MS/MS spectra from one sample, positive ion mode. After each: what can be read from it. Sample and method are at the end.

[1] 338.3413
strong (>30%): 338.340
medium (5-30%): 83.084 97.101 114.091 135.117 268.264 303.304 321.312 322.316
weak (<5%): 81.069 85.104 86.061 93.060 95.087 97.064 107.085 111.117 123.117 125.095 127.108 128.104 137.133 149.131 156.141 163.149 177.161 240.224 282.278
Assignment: Losses from the precursor: H2O + NH3 to 303.304, C4H8 to 282.278. Ion formula C22H44NO+; adduct and structure open. A better scan would help confirm this. (p = 0.98). RT = 8.4 min

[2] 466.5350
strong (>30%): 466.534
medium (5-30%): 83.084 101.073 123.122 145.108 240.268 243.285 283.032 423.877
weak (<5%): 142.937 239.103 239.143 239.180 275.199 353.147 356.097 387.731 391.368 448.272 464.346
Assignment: Tentative composition C32H68N+. A better scan would help confirm this. RT = 8.5 min

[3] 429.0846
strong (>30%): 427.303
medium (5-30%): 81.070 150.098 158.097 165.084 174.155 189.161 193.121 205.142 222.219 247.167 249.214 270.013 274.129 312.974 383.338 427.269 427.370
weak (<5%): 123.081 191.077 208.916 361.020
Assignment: By mass alone: 158.097 C11H12N+, 81.070 C6H9+. RT = 8.6 min

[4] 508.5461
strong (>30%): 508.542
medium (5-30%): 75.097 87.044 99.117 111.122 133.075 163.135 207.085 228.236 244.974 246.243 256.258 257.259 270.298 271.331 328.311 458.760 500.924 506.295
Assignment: Tentative composition C34H70NO+. A better scan would help confirm this. RT = 8.6 min

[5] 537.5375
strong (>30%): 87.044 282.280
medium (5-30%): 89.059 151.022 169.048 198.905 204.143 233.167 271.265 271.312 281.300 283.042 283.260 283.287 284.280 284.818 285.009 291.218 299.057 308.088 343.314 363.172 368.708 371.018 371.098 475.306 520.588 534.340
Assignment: Ion C34H69N2O2+, likely [M+H]+ of C34H68N2O2; structure open. A better scan would help confirm this. (p = 0.73). RT = 8.6 min.
Candidates for C34H68N2O2 [M+H]+, with the chance of each: 22% N-[2-(hexadecanoylamino)ethyl]hexadecanamide, CCCCCCCCCCCCCCCC(=O)NCCNC(=O)CCCCCCCCCCCCCCC; 4% 2-hexyl-N-[2-(2-hexyldecanoylamino)ethyl]decanamide, CCCCCCCCC(CCCCCC)C(=O)NCCNC(=O)C(CCCCCC)CCCCCCCC; 74% not listed

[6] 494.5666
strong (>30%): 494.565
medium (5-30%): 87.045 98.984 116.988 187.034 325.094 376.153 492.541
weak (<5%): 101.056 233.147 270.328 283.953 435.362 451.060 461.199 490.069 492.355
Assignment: Tentative composition C34H72N+. A better scan would help confirm this. RT = 8.7 min

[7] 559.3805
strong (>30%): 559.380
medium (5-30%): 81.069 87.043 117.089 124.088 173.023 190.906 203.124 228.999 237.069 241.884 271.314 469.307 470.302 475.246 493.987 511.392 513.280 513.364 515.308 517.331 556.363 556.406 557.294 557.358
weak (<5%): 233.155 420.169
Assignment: Losses from the precursor: C3H6 to 517.331. By mass alone: 87.043 C4H7O2+, 81.069 C6H9+. RT = 8.8 min

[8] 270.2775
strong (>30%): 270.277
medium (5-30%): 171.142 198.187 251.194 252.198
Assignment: Tentative composition C17H36NO+. A better scan would help confirm this. RT = 8.8 min

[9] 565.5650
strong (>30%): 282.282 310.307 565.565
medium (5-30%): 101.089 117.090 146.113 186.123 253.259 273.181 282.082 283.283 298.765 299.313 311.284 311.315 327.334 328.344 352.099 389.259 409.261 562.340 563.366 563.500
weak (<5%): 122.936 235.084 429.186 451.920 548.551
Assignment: Ion formula C36H73N2O2+; adduct and structure open. A better scan would help confirm this. Some main peaks are unassigned, so the spectrum may be mixed. RT = 8.8 min

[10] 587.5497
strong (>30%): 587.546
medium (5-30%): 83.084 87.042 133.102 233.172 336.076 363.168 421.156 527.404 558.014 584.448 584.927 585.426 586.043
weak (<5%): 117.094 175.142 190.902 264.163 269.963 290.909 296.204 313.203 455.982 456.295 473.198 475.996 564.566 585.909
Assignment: Tentative composition C36H72N2NaO2+. Another ion of the same compound would help confirm this. RT = 8.9 min

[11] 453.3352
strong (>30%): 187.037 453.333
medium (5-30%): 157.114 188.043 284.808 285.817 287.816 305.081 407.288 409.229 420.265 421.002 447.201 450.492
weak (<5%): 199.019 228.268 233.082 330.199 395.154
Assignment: Ion formula C30H45O3+; adduct and structure open. A better scan would help confirm this. RT = 9.1 min

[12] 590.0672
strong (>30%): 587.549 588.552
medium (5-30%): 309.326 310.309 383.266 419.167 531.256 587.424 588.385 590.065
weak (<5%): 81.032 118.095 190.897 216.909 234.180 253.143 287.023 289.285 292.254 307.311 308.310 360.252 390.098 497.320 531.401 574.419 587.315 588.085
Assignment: Reads as inorganic or metal-containing ion. A better scan would help confirm this. (p = 0.78). RT = 9.1 min

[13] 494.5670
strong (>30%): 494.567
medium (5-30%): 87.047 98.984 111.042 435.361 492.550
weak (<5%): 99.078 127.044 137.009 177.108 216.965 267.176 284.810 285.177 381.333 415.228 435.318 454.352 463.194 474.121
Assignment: Tentative composition C34H72N+. A better scan would help confirm this. RT = 9.1 min

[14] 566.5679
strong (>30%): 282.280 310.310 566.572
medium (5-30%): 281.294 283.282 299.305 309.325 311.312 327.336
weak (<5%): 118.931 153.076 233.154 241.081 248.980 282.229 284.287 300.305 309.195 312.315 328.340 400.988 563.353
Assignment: Tentatively N-[2-(hexadecanoylamino)ethyl]octadecanamide, CCCCCCCCCCCCCCCCCC(=O)NCCNC(=O)CCCCCCCCCCCCCCC or a related isomer (C36H72N2O2, [M+H]+). What was isolated is the M+1 isotope of that ion. (p = 0.66). RT = 9.2 min

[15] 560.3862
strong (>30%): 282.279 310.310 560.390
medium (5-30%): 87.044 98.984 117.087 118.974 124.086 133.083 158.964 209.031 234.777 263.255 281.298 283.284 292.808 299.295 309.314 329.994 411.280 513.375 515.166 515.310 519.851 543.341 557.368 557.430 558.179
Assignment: By mass alone: 124.086 C6H10N3+, 87.044 C4H7O2+. RT = 9.3 min

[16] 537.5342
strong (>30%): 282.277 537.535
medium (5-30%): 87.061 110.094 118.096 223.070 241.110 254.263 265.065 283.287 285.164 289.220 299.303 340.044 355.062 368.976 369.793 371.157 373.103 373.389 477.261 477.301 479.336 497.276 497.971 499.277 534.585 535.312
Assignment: Ion C34H69N2O2+, likely [M+H]+ of C34H68N2O2; structure open. Class: Fatty Acyls. (p = 0.77). RT = 9.3 min.
Candidates for C34H68N2O2 [M+H]+, with the chance of each: 38% N-[2-(hexadecanoylamino)ethyl]hexadecanamide, CCCCCCCCCCCCCCCC(=O)NCCNC(=O)CCCCCCCCCCCCCCC; 4% 2-hexyl-N-[2-(2-hexyldecanoylamino)ethyl]decanamide, CCCCCCCCC(CCCCCC)C(=O)NCCNC(=O)C(CCCCCC)CCCCCCCC; 58% not listed

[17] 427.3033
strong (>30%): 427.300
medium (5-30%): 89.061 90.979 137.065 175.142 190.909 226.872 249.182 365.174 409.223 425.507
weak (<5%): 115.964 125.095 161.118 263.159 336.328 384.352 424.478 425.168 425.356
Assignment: Tentative composition C22H44NaO6+. A better scan would help confirm this. RT = 9.4 min

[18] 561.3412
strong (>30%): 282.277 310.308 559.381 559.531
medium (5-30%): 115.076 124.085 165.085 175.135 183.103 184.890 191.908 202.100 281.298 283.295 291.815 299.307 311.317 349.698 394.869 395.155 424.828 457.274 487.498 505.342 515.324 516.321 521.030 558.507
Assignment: Losses from the precursor: CH3NO to 516.321. By mass alone: 115.076 C6H11O2+. RT = 9.4 min

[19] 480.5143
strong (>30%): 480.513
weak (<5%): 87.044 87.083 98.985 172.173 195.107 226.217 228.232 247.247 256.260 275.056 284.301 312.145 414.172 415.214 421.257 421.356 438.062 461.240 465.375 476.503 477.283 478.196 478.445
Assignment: Tentative composition C32H66NO+. A better scan would help confirm this. RT = 9.4 min

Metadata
Instrument: maXis
Study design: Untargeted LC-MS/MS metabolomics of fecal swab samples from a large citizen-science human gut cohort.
Run type: blank
Dataset: AmericanGut3K dataset
